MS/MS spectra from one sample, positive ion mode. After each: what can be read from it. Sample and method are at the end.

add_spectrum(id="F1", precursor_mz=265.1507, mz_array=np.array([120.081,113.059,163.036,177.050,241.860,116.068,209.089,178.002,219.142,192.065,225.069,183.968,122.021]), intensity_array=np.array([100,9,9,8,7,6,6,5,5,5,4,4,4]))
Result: Ranked ion formulas (unconfirmed): C9H21N4O5+ (score 0.27, explains 45%). Retention time: 2.6 min.

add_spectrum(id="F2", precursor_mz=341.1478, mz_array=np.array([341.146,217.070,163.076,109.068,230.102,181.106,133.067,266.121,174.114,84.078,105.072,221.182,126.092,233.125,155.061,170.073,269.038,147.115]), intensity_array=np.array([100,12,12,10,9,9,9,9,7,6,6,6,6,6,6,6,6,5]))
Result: The ion is C17H22N2NaO4+. Another ion of the same compound would help confirm this. Retention time: 2.8 min.

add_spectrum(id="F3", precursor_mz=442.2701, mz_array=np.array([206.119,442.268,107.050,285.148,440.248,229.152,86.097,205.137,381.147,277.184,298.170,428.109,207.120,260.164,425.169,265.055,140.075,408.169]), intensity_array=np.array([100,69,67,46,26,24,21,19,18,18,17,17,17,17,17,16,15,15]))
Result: Low-mass fragments fit 86.097 C5H12N+. Commonly read as 86.097 (leucine or isoleucine immonium), though other structures fit. Retention time: 2.7 min.

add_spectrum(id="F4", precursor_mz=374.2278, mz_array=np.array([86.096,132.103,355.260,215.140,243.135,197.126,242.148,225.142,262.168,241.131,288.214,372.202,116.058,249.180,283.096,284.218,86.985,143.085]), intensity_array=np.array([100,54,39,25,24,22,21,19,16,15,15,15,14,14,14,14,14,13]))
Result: Low-mass fragments fit 143.085 C11H11+, 86.096 C5H12N+. Commonly read as 86.096 (leucine or isoleucine immonium), though other structures fit. Retention time: 3.0 min.

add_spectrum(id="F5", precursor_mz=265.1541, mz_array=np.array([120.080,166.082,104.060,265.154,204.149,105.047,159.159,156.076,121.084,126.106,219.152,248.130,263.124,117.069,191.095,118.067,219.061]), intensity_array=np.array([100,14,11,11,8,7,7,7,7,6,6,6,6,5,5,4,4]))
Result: Best ion formula, uncertain: C14H21N2O3+. This scan alone may not settle the call. Retention time: 2.7 min.
Peaks: m/z 265.154 C14H21N2O3+ precursor; m/z 120.080 C8H10N+; m/z 117.069 C9H9+

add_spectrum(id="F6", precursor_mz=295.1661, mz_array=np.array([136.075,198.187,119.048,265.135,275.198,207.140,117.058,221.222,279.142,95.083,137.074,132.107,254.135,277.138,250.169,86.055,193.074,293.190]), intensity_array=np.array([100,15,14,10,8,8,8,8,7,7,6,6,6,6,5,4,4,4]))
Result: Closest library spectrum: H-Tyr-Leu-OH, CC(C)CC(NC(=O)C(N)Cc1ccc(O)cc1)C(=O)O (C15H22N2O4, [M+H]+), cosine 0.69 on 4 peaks; too weak to name it. Low-mass fragments fit 136.075 C8H10NO+. Commonly read as 136.075 (tyrosine immonium), though other structures fit. Retention time: 2.9 min.

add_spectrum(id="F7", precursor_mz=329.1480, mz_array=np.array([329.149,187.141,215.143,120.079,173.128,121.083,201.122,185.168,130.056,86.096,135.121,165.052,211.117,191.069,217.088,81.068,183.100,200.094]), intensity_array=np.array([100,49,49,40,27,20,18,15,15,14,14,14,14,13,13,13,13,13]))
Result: Low-mass fragments fit 173.128 C8H17N2O2+, 86.096 C5H12N+. Commonly read as 86.096 (leucine or isoleucine immonium), though other structures fit. Retention time: 2.6 min.

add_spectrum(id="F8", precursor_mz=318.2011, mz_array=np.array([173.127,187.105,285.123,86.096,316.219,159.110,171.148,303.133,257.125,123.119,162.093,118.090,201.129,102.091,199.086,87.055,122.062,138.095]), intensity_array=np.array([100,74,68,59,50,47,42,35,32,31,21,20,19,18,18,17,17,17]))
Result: Low-mass fragments fit 102.091 C5H12NO+, 87.055 C3H7N2O+, 86.096 C5H12N+. Commonly read as 86.096 (leucine or isoleucine immonium), though other structures fit. Retention time: 2.6 min.

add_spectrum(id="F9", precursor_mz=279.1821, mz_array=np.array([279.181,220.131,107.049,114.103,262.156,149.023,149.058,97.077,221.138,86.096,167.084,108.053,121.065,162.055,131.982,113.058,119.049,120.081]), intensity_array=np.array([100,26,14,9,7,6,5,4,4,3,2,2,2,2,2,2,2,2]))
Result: Ranked ion formulas (unconfirmed): C14H23N4O2+ (score 0.77, explains 67%). The first would be C14H22N4O2 as [M+H]+. If C14H23N4O2+: assigned ions: 262.156 C14H20N3O2+, 162.055 C9H8NO2+, 121.065 C8H9O+, 120.081 C8H10N+, 119.049 C8H7O+, 114.103 C5H12N3+, 107.049 C7H7O+, 97.077 C5H9N2+, 86.096 C5H12N+. Mass differences fit NH3 to 262.156. Retention time: 2.5 min.

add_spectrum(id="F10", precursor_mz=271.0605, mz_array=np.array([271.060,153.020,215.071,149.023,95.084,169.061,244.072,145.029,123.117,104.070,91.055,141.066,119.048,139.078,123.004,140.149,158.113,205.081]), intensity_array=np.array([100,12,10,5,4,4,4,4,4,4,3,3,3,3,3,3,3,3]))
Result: The ion is C15H11O5+. Retention time: 3.0 min.

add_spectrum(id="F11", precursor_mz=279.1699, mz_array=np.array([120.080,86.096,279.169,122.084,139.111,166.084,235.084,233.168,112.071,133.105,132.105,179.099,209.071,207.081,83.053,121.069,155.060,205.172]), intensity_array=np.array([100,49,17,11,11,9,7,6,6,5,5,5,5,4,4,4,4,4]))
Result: Likely H-Ile-Phe, CCC(C)C(N)C(=O)NC(Cc1ccccc1)C(=O)O or a close isomer (C15H22N2O3, [M+H]+). Class: Carboxylic acids and derivatives. This scan alone may not settle the call. Retention time: 3.0 min.
Peaks: m/z 279.169 C15H23N2O3+ precursor; m/z 139.111 C9H15O+; m/z 120.080 C8H10N+; m/z 86.096 C5H12N+
Possible structures for C15H22N2O3 [M+H]+ (probability): H-Phe-Leu-OH, CC(C)CC(NC(=O)C(N)Cc1ccccc1)C(=O)O, p=0.11; H-Ile-Phe, CCC(C)C(N)C(=O)NC(Cc1ccccc1)C(=O)O, p=0.04; Phenylalanylisoleucine, CCC(C)C(NC(=O)C(N)Cc1ccccc1)C(=O)O, p=0.04; none of these, p=0.81

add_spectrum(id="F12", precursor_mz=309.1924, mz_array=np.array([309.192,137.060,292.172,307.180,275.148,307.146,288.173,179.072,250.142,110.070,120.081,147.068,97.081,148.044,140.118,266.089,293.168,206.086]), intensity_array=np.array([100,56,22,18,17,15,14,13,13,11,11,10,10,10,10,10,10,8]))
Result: Low-mass fragments fit 140.118 C7H14N3+, 120.081 C8H10N+, 110.070 C5H8N3+. Commonly read as 120.081 (phenylalanine immonium), 110.070 (histidine immonium), though other structures fit. Retention time: 2.5 min.

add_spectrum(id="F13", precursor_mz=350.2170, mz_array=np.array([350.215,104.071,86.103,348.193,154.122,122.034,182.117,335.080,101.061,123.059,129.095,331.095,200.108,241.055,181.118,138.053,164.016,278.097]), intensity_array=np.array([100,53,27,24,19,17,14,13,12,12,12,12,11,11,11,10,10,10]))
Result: Low-mass fragments fit 154.122 C9H16NO+, 104.071 C4H10NO2+. Retention time: 2.6 min.

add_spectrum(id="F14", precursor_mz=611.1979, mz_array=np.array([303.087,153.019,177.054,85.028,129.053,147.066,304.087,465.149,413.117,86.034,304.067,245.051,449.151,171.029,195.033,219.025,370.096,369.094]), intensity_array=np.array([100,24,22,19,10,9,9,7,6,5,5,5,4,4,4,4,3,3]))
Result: Best ion formula, uncertain: C28H35O15+. The call may need more than this one scan. Retention time: 2.7 min.
Peaks: m/z 303.087 C16H15O6+; m/z 245.051 C6H13O10+; m/z 177.054 C10H9O3+; m/z 171.029 C7H7O5+; m/z 147.066 C6H11O4+; m/z 85.028 C4H5O2+
Possible structures for C28H34O15 [M+H]+ (probability): Hesperidin, COc1ccc(C2CC(=O)c3c(O)cc(OC4OC(COC5OC(C)C(O)C(O)C5O)C(O)C(O)C4O)cc3O2)cc1O, p=0.16; none of these, p=0.84

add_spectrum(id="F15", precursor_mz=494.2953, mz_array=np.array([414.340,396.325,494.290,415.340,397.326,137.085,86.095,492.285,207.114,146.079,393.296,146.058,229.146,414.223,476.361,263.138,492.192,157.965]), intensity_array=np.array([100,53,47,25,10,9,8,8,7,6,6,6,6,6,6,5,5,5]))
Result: Best ion formula, uncertain: C27H44NO5S+. This scan alone may not settle the call. Retention time: 2.9 min.
